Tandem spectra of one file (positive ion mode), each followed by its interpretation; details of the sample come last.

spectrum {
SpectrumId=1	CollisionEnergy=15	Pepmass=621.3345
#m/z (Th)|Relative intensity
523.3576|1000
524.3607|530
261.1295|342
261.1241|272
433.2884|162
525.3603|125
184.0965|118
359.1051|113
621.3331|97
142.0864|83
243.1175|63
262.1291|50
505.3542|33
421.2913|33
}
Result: Tentatively CCCCCC=CCC=CCCCCCCCC(=O)SCCNC(=O)CCNC(=O)C(O)C(C)(C)COP(=O)(O)O or a related isomer (C29H53N2O8PS, [M+H]+). Class: Carboxylic acids and derivatives. Retention time: 751 s.
Ranked candidates for C29H53N2O8PS [M+H]+: 0.44 CCCCCC=CCC=CCCCCCCCC(=O)SCCNC(=O)CCNC(=O)C(O)C(C)(C)COP(=O)(O)O; 0.56 other
Fragment ions: m/z 621.3331 C29H54N2O8PS+ precursor; m/z 523.3576 C29H51N2O4S+; m/z 184.0965 C9H14NO3+; m/z 142.0864 C7H12NO2+

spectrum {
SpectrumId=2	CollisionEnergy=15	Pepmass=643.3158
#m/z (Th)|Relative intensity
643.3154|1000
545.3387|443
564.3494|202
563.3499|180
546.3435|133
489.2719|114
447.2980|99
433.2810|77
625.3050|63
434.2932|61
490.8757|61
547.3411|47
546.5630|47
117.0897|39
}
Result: Tentatively CCCCCC=CCC=CCCCCCCCC(=O)SCCNC(=O)CCNC(=O)C(O)C(C)(C)COP(=O)(O)O or a related isomer (C29H53N2O8PS, [M+Na]+). Class: Carboxylic acids and derivatives. Another ion of the same compound would help confirm this. Retention time: 751 s.
Fragment ions: m/z 643.3154 C29H53N2NaO8PS+ precursor; m/z 625.3050 C29H51N2NaO7PS+; m/z 563.3499 C29H52N2NaO5S+; m/z 545.3387 C29H50N2NaO4S+; m/z 117.0897 C6H13O2+

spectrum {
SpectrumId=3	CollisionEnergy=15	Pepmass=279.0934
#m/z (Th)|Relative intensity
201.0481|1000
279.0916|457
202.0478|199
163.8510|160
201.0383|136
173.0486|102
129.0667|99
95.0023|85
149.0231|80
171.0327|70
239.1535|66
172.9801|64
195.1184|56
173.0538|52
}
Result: The ion is C18H16OP+. This scan alone may not settle the call. Retention time: 752 s.

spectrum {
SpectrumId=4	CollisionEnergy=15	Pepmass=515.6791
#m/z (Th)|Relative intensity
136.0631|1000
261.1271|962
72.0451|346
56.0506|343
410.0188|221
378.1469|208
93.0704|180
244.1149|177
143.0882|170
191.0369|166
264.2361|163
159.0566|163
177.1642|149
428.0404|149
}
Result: Unassigned. Retention time: 752 s.

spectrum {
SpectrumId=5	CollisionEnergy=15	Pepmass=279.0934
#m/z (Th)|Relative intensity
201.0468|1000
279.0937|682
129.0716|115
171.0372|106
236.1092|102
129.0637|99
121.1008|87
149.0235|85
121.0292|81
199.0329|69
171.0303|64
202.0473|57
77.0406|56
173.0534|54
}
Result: [M+H]+ of C18H15OP; best candidate, uncertain: Triphenylphosphine oxide, O=P(c1ccccc1)(c1ccccc1)c1ccccc1. Class: Benzene and substituted derivatives. Retention time: 752 s.
Ranked candidates for C18H15OP [M+H]+: 0.62 Triphenylphosphine oxide, O=P(c1ccccc1)(c1ccccc1)c1ccccc1; 0.38 other
Fragment ions: m/z 279.0937 C18H16OP+ precursor; m/z 201.0468 C12H10OP+

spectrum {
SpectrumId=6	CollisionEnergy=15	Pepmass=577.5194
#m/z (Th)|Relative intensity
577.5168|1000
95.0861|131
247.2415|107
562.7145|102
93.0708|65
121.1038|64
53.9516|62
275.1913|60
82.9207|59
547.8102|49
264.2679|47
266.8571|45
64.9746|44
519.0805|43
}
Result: Best ion formula, uncertain: C37H69O4+. This scan alone may not settle the call. Retention time: 753 s.

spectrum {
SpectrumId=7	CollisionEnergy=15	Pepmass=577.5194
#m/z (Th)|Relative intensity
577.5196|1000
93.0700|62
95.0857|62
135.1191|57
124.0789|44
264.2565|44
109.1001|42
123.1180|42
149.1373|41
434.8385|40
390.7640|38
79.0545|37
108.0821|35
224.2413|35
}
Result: Best ion formula, uncertain: C37H69O4+. This scan alone may not settle the call. Retention time: 753 s.

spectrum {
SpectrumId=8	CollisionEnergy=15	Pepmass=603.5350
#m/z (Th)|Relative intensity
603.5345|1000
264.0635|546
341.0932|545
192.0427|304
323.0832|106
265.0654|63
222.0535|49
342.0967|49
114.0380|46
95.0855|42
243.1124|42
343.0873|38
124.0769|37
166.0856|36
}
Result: Best ion formula, uncertain: C39H71O4+. This scan alone may not settle the call. Retention time: 756 s.

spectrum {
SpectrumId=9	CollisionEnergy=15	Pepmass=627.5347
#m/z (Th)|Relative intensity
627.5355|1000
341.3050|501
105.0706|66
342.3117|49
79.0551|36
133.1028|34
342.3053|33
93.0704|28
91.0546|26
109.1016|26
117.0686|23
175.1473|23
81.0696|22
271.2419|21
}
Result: Best ion formula, uncertain: C41H71O4+. Retention time: 757 s.
Fragment ions: m/z 627.5355 C41H71O4+ precursor; m/z 341.3050 C21H41O3+; m/z 271.2419 C20H31+; m/z 175.1473 C13H19+; m/z 117.0686 C9H9+; m/z 109.1016 C8H13+; m/z 105.0706 C8H9+; m/z 93.0704 C7H9+; m/z 91.0546 C7H7+; m/z 81.0696 C6H9+; m/z 79.0551 C6H7+

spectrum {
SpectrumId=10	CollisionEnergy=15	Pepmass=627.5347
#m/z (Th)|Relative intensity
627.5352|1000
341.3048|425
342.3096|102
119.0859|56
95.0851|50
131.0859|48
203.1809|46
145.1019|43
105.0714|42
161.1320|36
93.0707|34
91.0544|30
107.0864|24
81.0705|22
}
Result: Best ion formula, uncertain: C41H71O4+. Retention time: 757 s.
Fragment ions: m/z 627.5352 C41H71O4+ precursor; m/z 341.3048 C21H41O3+; m/z 203.1809 C15H23+; m/z 161.1320 C12H17+; m/z 145.1019 C11H13+; m/z 131.0859 C10H11+; m/z 119.0859 C9H11+; m/z 107.0864 C8H11+; m/z 95.0851 C7H11+; m/z 93.0707 C7H9+; m/z 91.0544 C7H7+; m/z 81.0705 C6H9+

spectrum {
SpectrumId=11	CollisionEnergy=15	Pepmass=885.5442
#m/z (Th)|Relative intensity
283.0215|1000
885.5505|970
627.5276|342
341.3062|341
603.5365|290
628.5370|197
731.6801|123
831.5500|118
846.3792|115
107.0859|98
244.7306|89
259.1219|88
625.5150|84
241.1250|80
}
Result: Tentatively the lipid PI 36:2 (C45H83O13P, [M+Na]+). Retention time: 759 s.
Fragment ions: m/z 885.5505 C45H83NaO13P+ precursor; m/z 341.3062 C21H41O3+; m/z 241.1250 C9H21O7+; m/z 107.0859 C8H11+

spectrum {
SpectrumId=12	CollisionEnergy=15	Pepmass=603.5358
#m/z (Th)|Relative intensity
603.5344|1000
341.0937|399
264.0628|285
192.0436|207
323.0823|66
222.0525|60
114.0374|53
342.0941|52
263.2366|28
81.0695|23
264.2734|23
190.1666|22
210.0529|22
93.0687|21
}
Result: Best ion formula, uncertain: C39H71O4+. This scan alone may not settle the call. Retention time: 760 s.

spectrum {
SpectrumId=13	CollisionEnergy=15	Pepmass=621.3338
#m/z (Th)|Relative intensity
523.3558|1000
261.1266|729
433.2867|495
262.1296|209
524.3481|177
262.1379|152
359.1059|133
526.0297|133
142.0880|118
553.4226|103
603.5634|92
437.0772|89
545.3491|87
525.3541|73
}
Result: Best ion formula, uncertain: C29H54N2O8PS+. Retention time: 760 s.
Ranked candidates for C29H53N2O8PS [M+H]+: 0.20 CCCCCC=CCC=CCCCCCCCC(=O)SCCNC(=O)CCNC(=O)C(O)C(C)(C)COP(=O)(O)O; 0.80 other
Fragment ions: m/z 524.3481 C29H51NO5P+; m/z 523.3558 C29H51N2O4S+

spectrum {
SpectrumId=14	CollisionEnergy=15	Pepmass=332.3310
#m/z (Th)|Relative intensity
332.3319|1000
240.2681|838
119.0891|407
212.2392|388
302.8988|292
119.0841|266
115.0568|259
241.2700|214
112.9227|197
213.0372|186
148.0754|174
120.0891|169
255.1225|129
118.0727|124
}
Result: Tentatively Benzyl-dimethyl-tetradecylammonium, CCCCCCCCCCCCCC[N+](C)(C)Cc1ccccc1 or a related isomer (C23H42N, [M]+). Retention time: 760 s.

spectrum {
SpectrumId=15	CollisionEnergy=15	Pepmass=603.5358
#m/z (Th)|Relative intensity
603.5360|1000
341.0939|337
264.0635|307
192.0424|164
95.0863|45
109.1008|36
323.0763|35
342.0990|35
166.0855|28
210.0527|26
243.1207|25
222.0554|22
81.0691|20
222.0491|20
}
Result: Best ion formula, uncertain: C39H71O4+. This scan alone may not settle the call. Retention time: 760 s.

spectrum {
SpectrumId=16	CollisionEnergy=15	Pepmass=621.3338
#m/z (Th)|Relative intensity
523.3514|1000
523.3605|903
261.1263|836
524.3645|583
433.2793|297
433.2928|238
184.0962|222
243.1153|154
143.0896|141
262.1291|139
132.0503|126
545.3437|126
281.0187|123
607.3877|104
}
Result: Tentatively CCCCCC=CCC=CCCCCCCCC(=O)SCCNC(=O)CCNC(=O)C(O)C(C)(C)COP(=O)(O)O or a related isomer (C29H53N2O8PS, [M+H]+). Class: Carboxylic acids and derivatives. This scan alone may not settle the call. Retention time: 761 s.
Ranked candidates for C29H53N2O8PS [M+H]+: 0.67 CCCCCC=CCC=CCCCCCCCC(=O)SCCNC(=O)CCNC(=O)C(O)C(C)(C)COP(=O)(O)O; 0.33 other
Fragment ions: m/z 523.3514 C29H51N2O4S+; m/z 184.0962 C9H14NO3+; m/z 143.0896 C8H15S+

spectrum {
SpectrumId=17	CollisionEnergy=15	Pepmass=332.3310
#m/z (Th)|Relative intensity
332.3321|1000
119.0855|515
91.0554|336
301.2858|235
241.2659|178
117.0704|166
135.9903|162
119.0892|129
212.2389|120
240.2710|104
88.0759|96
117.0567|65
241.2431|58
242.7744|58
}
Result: Tentatively Benzyl-dimethyl-tetradecylammonium, CCCCCCCCCCCCCC[N+](C)(C)Cc1ccccc1 or a related isomer (C23H42N, [M]+). Retention time: 761 s.
Ranked candidates: 0.07 Benzyl-dimethyl-tetradecylammonium, CCCCCCCCCCCCCC[N+](C)(C)Cc1ccccc1 as [M]+; 0.04 N-benzylhexadecan-1-amine, CCCCCCCCCCCCCCCCNCc1ccccc1 as [M+H]+; 0.03 Piptamine(antibiotic), CCCCCCCCCCCCCCCN(C)Cc1ccccc1 as [M+H]+; 0.86 other
Fragment ions: m/z 332.3321 C23H42N+ precursor; m/z 301.2858 C22H37+; m/z 212.2389 C14H30N+; m/z 119.0855 C9H11+; m/z 117.0704 C9H9+; m/z 91.0554 C7H7+

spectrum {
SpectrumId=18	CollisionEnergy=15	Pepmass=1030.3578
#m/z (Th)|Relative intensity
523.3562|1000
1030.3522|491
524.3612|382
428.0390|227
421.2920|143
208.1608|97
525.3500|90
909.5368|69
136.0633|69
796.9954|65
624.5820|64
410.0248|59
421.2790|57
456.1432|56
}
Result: Best ion formula, uncertain: C39H67N7O17P3S+. Some main peaks are unassigned, so the spectrum may be mixed. Retention time: 762 s.

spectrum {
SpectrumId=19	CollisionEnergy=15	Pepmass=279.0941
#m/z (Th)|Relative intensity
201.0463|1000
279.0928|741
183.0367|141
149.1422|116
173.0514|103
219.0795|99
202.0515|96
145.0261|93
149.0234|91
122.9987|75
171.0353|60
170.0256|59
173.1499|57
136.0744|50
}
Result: [M+H]+ of C18H15OP; best candidate, uncertain: Triphenylphosphine oxide, O=P(c1ccccc1)(c1ccccc1)c1ccccc1. Class: Benzene and substituted derivatives. Retention time: 763 s.
Ranked candidates for C18H15OP [M+H]+: 0.67 Triphenylphosphine oxide, O=P(c1ccccc1)(c1ccccc1)c1ccccc1; 0.33 other
Fragment ions: m/z 279.0928 C18H16OP+ precursor; m/z 201.0463 C12H10OP+; m/z 122.9987 C6H4OP+

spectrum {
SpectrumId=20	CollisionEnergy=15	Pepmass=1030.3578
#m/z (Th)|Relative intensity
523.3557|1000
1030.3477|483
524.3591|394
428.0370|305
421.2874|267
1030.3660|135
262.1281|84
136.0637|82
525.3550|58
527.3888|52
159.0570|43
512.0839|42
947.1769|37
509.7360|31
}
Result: The ion is C39H67N7O17P3S+. Some main peaks are unassigned, so the spectrum may be mixed. Retention time: 764 s.

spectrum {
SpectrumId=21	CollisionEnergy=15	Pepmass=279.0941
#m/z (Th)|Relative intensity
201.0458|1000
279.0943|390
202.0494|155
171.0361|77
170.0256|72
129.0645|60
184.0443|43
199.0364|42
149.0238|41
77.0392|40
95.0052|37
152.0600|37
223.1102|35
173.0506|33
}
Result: [M+H]+ of C18H15OP; best candidate, uncertain: Triphenylphosphine oxide, O=P(c1ccccc1)(c1ccccc1)c1ccccc1. Class: Benzene and substituted derivatives. Retention time: 764 s.
Ranked candidates for C18H15OP [M+H]+: 0.69 Triphenylphosphine oxide, O=P(c1ccccc1)(c1ccccc1)c1ccccc1; 0.31 other
Fragment ions: m/z 279.0943 C18H16OP+ precursor; m/z 201.0458 C12H10OP+

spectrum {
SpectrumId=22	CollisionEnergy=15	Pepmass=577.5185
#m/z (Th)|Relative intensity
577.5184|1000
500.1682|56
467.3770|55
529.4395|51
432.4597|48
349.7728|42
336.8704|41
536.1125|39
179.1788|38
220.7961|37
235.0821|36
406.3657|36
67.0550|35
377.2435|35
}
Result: Best ion formula, uncertain: C37H69O4+. This scan alone may not settle the call. Retention time: 764 s.

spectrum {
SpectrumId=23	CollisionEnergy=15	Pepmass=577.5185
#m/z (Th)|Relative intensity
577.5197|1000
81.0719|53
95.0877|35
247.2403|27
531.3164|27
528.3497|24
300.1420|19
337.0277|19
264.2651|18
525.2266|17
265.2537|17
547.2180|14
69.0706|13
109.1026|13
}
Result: Best ion formula, uncertain: C37H69O4+. This scan alone may not settle the call. Retention time: 765 s.

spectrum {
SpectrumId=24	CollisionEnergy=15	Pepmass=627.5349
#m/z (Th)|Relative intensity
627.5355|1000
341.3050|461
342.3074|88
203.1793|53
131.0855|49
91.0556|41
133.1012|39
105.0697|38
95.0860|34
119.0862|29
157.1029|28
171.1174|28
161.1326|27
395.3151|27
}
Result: Best ion formula, uncertain: C41H71O4+. Retention time: 768 s.
Fragment ions: m/z 627.5355 C41H71O4+ precursor; m/z 395.3151 C24H43O4+; m/z 341.3050 C21H41O3+; m/z 203.1793 C15H23+; m/z 171.1174 C13H15+; m/z 161.1326 C12H17+; m/z 133.1012 C10H13+; m/z 131.0855 C10H11+; m/z 119.0862 C9H11+; m/z 105.0697 C8H9+; m/z 95.0860 C7H11+; m/z 91.0556 C7H7+

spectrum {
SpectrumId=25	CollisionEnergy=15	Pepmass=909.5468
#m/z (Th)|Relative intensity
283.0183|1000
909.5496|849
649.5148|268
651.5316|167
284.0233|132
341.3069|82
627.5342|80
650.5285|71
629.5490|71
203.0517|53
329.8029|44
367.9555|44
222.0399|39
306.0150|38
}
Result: C47H83NaO13P+; most likely C47H83O13P as [M+Na]+. No structure assigned. Class: Glycerophospholipids. Retention time: 768 s.
Fragment ions: m/z 909.5496 C47H83NaO13P+ precursor; m/z 341.3069 C21H41O3+; m/z 203.0517 C6H12NaO6+

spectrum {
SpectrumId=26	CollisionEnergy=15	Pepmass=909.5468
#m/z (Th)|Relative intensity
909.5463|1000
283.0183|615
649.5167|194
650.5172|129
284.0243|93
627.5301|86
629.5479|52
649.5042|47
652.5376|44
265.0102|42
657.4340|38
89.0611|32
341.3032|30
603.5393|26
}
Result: Best ion formula, uncertain: C47H83NaO13P+. Retention time: 768 s.
Fragment ions: m/z 909.5463 C47H83NaO13P+ precursor; m/z 341.3032 C21H41O3+

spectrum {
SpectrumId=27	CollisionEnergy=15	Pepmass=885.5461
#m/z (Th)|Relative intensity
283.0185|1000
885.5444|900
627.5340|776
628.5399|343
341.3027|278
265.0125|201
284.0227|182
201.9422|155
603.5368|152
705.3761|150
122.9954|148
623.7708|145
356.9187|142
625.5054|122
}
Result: Best ion formula, uncertain: C45H83NaO13P+. Retention time: 770 s.
Fragment ions: m/z 885.5444 C45H83NaO13P+ precursor; m/z 341.3027 C21H41O3+

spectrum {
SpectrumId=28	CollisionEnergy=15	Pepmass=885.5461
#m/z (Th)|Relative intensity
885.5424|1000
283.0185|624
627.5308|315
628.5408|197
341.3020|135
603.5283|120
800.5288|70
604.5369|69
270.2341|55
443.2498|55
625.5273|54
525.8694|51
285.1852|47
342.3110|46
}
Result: Best ion formula, uncertain: C45H83NaO13P+. Retention time: 770 s.
Fragment ions: m/z 885.5424 C45H83NaO13P+ precursor; m/z 341.3020 C21H41O3+; m/z 285.1852 C19H25O2+

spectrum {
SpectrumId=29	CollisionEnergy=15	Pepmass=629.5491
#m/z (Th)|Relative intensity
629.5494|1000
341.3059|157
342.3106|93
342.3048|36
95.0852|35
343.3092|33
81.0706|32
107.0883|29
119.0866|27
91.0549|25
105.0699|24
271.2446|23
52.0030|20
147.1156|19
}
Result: Formula candidates: C36H73N2O6+ (86% of fragment height). Retention time: 770 s.

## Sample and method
MS platform: Waters SYNAPT G2-S
